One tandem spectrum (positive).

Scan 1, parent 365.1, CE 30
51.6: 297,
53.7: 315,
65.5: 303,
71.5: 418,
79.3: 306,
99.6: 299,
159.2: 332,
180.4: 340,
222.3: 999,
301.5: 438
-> Composition C20H22NaO5+; not identified further. This ion alone may not settle the call. tR 36 s.

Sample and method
MS platform: Thermo Q Exactive HF-X Orbitrap
Study design: Lipidomics of plasma lipoprotein fractions separated by size exclusion chromatography from transgenic mice carrying human PNPLA3 I148M or wild-type PNPLA3. The aim is to compare triglyceride abundance across VLDL fractions to assess VLDL secretion differences.
Method: reversed phase C30, polarity switching
Run type: pooled QC
Sample: sample source: Plasma VLDL Fraction; sec fraction: QC Pool; chromatography: Reversed phase; Thermo Accucore C30 (150 x 2.1 mm, 2.6 µm)
Project: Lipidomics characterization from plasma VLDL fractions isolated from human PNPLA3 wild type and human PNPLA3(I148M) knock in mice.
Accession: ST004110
